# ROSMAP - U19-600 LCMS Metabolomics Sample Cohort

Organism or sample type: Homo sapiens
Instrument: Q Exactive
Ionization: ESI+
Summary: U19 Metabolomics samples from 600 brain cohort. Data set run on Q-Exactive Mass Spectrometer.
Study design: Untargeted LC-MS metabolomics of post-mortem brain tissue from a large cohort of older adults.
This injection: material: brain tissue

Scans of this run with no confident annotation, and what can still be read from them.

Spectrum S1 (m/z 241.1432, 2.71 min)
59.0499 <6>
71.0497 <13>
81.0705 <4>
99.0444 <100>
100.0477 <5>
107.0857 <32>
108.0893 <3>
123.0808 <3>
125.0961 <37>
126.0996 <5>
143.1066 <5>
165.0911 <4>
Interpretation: Likely formula C13H20O4 ([M+H]+, ion C13H21O4+).
Annotated peaks: 59.0499: C3H7O+ | 71.0497: C4H7O+ | 81.0705: C6H9+ | 99.0444: C5H7O2+ | 107.0857: C8H11+ | 125.0961: C8H13O+ | 143.1066: C8H15O2+ (loss of C5H6O2) | 165.0911: C10H13O2+ (loss of C3H8O2)
Ranked candidates for C13H20O4 [M+H]+: 6,6-dimethylundecane-2,5,7,10-tetrone, CC(=O)CCC(=O)C(C)(C)C(=O)CCC(C)=O (in silico), p=0.13 | tridecane-2,5,9,12-tetrone, CC(=O)CCC(=O)CCCC(=O)CCC(C)=O, p=0.08 | CC12CCC3(OO1)C(C)(C)CCC(=O)C3(C)O2, p=0.03 | not listed, p=0.76

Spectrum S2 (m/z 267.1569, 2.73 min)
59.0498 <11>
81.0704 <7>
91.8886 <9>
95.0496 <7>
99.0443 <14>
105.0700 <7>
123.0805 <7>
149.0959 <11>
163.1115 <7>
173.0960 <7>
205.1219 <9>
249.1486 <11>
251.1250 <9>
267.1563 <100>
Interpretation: Best ion formula, uncertain: C13H24NaO4+. A better scan would help confirm this.
Annotated peaks: 59.0498: C3H7O+ | 81.0704: C6H9+ | 95.0496: C6H7O+ | 99.0443: C5H7O2+ | 105.0700: C8H9+ | 123.0805: C8H11O+ | 149.0959: C10H13O+ | 163.1115: C11H15O+ | 251.1250: C12H20NaO4+ (loss of CH4) | 267.1563: C13H24NaO4+ precursor

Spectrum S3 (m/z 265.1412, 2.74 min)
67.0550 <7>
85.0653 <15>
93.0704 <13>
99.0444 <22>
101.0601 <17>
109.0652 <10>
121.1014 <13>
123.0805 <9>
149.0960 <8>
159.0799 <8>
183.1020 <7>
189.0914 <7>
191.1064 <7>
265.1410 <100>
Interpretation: Best ion formula, uncertain: C13H22NaO4+. Another ion of the same compound would help confirm this.
Annotated peaks: 67.0550: C5H7+ | 85.0653: C5H9O+ | 93.0704: C7H9+ | 99.0444: C5H7O2+ | 101.0601: C5H9O2+ | 109.0652: C7H9O+ | 121.1014: C9H13+ | 123.0805: C8H11O+ | 149.0960: C10H13O+ | 159.0799: C11H11O+ | 183.1020: C10H15O3+ (loss of C3H7NaO) | 191.1064: C12H15O2+ (loss of CH7NaO2) | 265.1410: C13H22NaO4+ precursor

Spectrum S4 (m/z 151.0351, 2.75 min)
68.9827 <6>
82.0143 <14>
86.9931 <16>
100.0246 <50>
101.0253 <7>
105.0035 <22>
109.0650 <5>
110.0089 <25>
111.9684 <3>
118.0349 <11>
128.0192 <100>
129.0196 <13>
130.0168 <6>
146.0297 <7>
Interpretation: Likely magnesium adduct ion: MgC5H7N2O2+.

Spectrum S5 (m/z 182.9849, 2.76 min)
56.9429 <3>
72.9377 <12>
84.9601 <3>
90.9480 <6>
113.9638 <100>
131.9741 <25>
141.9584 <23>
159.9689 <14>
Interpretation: Reads as inorganic or metal-containing ion.

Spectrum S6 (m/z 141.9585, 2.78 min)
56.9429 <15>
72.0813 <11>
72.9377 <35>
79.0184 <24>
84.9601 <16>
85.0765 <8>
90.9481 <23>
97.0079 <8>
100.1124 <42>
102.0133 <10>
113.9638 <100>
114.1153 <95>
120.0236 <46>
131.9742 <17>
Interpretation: Reads as inorganic or metal-containing ion.

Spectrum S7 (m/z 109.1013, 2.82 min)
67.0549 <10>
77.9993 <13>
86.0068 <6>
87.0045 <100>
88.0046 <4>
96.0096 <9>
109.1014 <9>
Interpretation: Composition C8H13+; not identified further. A better scan would help confirm this. Much of the strong signal is not assigned to this ion.

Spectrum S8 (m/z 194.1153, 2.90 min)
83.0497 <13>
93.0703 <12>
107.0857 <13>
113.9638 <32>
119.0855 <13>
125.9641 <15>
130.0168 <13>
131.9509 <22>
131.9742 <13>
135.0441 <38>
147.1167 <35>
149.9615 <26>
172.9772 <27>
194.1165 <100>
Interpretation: Reads as inorganic or metal-containing ion. A better scan would help confirm this.

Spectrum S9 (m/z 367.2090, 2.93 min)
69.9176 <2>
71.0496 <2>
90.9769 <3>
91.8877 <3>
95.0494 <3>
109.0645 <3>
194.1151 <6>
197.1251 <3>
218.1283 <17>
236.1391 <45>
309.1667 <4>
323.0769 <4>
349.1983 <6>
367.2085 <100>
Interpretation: [M+Na]+ of C18H32O6; a weak lead is delta14-9-PhytoF, CCC(O)C=CC(O)C1CC(O)C(CCCCCCCC(=O)O)O1 or something close to it. A better scan would help confirm this.
Annotated peaks: 71.0496: C4H7O+ | 95.0494: C6H7O+ | 109.0645: C7H9O+ | 309.1667: C15H26NaO5+ (loss of C3H6O) | 349.1983: C18H30NaO5+ (loss of H2O) | 367.2085: C18H32NaO6+ precursor
Ranked candidates for C18H32O6 [M+Na]+: delta14-9-PhytoF, CCC(O)C=CC(O)C1CC(O)C(CCCCCCCC(=O)O)O1, p=0.13 | delta10-13-PhytoF, CCC1OC(C(O)C=CC(O)CCCCCCCC(=O)O)CC1O, p=0.06 | delta14-10-PhytoF, CCC(O)C=CC1OC(C(O)CCCCCCCC(=O)O)CC1O, p=0.06 | FA 18:2+4O, CCC(O)C1CC(O)C(C=CC(O)CCCCCCCC(=O)O)O1, p=0.05 | CCC(O)C1CC(O)C(CC=CCC(O)CCCCCC(=O)O)O1, p=0.04 | not listed, p=0.66

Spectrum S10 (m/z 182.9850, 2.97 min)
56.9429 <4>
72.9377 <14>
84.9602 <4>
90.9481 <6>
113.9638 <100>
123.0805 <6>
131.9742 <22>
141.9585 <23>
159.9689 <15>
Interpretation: Reads as inorganic or metal-containing ion.

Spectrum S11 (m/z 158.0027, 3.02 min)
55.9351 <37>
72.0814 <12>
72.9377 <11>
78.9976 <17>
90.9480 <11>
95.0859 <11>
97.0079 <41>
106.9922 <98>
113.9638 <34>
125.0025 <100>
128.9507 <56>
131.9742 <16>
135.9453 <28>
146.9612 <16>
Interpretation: Likely iron adduct ion: FeC5H10O2+. A better scan would help confirm this.

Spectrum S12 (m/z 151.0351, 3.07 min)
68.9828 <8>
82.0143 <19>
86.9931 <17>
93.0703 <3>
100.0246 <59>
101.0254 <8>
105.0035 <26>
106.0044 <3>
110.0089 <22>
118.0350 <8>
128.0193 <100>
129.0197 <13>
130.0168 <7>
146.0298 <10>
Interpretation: Likely magnesium adduct ion: MgC5H7N2O2+.

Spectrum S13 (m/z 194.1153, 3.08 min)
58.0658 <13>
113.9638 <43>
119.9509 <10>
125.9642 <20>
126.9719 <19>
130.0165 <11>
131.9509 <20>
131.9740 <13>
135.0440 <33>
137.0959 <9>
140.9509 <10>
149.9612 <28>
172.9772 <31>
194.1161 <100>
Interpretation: Reads as inorganic or metal-containing ion. A better scan would help confirm this.

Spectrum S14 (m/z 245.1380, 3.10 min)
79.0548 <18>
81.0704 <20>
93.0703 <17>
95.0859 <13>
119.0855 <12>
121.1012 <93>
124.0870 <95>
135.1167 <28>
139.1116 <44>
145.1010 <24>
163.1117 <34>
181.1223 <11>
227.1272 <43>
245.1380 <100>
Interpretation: Likely formula C12H20O5 ([M+H]+, ion C12H21O5+).
Annotated peaks: 79.0548: C6H7+ | 81.0704: C6H9+ | 93.0703: C7H9+ | 95.0859: C7H11+ | 119.0855: C9H11+ | 121.1012: C9H13+ | 135.1167: C10H15+ | 139.1116: C9H15O+ | 145.1010: C11H13+ | 163.1117: C11H15O+ (loss of CH6O4) | 181.1223: C11H17O2+ (loss of CH2O2 + H2O) | 227.1272: C12H19O4+ (loss of H2O) | 245.1380: C12H21O5+ precursor
Ranked candidates for C12H20O5 [M+H]+: Pandangolide 1a, CC1CCCCCC(O)C(=O)C(O)CC(=O)O1, p=0.09 | 6-[5-(carboxymethyl)oxolan-2-yl]hexanoic acid, O=C(O)CCCCCC1CCC(CC(=O)O)O1, p=0.05 | O=C(O)CCCCCCCC1OC(=O)CC1O, p=0.03 | not listed, p=0.83

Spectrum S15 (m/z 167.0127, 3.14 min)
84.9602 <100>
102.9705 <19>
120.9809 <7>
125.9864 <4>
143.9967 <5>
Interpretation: Reads as inorganic or metal-containing ion.
